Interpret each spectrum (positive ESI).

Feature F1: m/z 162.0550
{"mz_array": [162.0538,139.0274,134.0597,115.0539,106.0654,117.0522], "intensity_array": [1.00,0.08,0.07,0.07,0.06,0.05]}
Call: Ion C9H8NO2+, likely [M+H]+ of C9H7NO2; structure open. It comes off at 48 s.

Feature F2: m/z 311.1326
{"mz_array": [103.0379,191.0838,103.0734,147.0614,119.0705,287.0520,116.0696,309.2270,276.1254,204.0993,125.0625,163.0933,265.1182,207.1201,141.0558,235.0505,251.1547,297.1357,131.0687,302.8167,151.1634,297.1596], "intensity_array": [1.00,0.18,0.16,0.13,0.10,0.09,0.09,0.09,0.08,0.07,0.07,0.07,0.07,0.07,0.06,0.06,0.05,0.05,0.05,0.05,0.05,0.04], "annotation": ["C4H7O3+","","","","C5H11O3+","","","","","","","","","","","","","","","","",""]}
Call: Ion formula probably C12H23O9+. A better scan would help confirm this. It comes off at 141 s.

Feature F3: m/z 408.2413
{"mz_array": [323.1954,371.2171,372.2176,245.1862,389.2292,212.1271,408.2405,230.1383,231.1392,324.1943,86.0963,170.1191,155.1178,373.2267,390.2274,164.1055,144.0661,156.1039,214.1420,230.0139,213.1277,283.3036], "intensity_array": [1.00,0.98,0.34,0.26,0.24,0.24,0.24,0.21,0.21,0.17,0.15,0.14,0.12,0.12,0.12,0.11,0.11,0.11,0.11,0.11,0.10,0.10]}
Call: Low-mass fragments fit 155.1178 C8H15N2O+, 144.0661 C6H10NO3+, 86.0963 C5H12N+. No confident formula. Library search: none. It comes off at 151 s.

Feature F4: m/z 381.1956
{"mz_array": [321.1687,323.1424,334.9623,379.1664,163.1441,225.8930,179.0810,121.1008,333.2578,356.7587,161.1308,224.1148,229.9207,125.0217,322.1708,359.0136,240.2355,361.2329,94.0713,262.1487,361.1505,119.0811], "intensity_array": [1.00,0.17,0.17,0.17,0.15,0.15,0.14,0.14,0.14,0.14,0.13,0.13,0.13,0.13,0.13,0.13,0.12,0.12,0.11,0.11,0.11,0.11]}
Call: Low-mass fragments fit 121.1008 C9H13+, 119.0811 C4H11N2O2+. No confident formula. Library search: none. It comes off at 284 s.

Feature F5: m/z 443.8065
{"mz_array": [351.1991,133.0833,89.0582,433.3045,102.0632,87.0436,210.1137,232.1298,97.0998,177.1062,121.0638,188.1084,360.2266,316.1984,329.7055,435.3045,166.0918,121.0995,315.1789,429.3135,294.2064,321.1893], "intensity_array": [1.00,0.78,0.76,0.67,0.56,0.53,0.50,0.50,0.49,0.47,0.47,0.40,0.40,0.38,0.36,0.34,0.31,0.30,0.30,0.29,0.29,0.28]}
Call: Low-mass fragments fit 87.0436 C4H7O2+. No confident formula. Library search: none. It comes off at 391 s.

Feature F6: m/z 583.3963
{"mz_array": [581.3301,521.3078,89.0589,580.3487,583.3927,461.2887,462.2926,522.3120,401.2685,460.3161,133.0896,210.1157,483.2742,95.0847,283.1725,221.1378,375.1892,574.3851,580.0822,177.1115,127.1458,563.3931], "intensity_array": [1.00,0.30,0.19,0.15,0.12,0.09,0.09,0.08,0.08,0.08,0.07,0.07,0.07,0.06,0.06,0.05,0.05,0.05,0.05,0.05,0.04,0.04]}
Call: Low-mass fragments fit 95.0847 C7H11+, 89.0589 C4H9O2+. Often a marker: 89.0589 (polyethylene glycol unit); isomers are possible. No confident formula. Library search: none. It comes off at 404 s.

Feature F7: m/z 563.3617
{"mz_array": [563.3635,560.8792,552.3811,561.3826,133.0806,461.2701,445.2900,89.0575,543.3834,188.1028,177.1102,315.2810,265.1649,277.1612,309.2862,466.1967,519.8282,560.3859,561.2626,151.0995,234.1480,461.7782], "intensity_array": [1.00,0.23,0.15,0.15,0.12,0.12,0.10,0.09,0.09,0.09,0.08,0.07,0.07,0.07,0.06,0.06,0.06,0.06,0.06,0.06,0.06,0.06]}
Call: No confident formula. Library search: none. It comes off at 405 s.

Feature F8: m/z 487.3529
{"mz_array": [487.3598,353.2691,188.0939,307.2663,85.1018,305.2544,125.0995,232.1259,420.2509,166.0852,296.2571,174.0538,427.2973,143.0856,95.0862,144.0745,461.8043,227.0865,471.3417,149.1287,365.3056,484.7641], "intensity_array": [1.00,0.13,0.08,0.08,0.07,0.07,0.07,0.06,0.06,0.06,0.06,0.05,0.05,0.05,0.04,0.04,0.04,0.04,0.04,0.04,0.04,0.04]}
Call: Low-mass fragments fit 143.0856 C11H11+, 95.0862 C7H11+, 85.1018 C6H13+. No confident formula. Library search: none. It comes off at 405 s.

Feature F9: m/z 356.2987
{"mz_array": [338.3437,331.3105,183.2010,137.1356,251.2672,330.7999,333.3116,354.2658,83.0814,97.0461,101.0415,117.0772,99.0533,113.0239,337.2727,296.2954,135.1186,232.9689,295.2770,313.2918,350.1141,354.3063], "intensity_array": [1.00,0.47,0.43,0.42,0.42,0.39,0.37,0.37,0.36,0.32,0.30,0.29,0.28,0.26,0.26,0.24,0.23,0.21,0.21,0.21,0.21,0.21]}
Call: Neutral losses: HNCO to 313.2918. Low-mass fragments fit 113.0239 C5H5O3+. No confident formula. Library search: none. It comes off at 424 s.

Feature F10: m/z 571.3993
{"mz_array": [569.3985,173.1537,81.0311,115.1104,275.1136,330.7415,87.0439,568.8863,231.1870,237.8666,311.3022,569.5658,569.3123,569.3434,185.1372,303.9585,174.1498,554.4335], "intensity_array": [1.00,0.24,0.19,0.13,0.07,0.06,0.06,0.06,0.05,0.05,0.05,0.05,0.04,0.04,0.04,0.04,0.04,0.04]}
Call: Low-mass fragments fit 173.1537 C10H21O2+, 87.0439 C4H7O2+. No confident formula. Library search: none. It comes off at 513 s.

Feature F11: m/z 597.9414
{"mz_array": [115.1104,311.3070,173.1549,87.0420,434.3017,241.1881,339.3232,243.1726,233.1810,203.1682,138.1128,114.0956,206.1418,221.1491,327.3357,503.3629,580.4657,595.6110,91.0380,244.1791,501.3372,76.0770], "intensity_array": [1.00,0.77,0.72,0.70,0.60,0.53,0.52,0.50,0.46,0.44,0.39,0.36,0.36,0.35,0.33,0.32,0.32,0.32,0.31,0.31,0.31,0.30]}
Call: Low-mass fragments fit 91.0380 C3H7O3+. No confident formula. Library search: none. It comes off at 525 s.

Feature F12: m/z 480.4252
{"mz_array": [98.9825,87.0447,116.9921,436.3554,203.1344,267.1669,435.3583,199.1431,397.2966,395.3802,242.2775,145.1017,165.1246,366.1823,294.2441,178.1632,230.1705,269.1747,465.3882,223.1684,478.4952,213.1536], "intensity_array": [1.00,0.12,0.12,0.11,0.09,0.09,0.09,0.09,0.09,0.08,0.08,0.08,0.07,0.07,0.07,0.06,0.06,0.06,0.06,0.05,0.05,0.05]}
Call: Low-mass fragments fit 145.1017 C11H13+, 87.0447 C4H7O2+. No confident formula. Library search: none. It comes off at 539 s.

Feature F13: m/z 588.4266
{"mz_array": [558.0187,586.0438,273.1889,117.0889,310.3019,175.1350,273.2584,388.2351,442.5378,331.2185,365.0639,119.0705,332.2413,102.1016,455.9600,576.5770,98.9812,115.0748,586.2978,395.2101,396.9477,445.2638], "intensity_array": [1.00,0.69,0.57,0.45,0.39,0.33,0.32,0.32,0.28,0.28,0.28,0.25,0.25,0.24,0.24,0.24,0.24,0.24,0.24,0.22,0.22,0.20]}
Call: Ion formula probably C35H58NO6+. It comes off at 549 s.

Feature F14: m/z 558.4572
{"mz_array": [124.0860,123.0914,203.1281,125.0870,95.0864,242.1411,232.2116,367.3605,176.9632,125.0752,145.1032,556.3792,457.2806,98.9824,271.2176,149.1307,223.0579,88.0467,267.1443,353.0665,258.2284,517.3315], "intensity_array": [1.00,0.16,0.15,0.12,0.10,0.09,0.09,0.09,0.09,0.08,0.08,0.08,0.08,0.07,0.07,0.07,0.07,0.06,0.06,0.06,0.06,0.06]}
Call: Low-mass fragments fit 124.0860 C6H10N3+, 123.0914 C7H11N2+. No confident formula. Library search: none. It comes off at 550 s.

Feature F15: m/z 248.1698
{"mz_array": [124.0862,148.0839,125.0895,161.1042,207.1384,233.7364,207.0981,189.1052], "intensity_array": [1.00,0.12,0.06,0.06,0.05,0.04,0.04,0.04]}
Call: Ion formula probably C12H19N6+. The selected precursor is its M+1 isotope peak. It comes off at 570 s.

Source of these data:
Organism: Homo sapiens
MS platform: maXis impact HD
Extract: 90% ethanol-water
Method: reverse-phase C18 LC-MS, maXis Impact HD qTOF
Material: stool (fecal swab)
Title: American Gut Phase 1 - Metabolomics
Tags: human, stool, fecal, metabolome
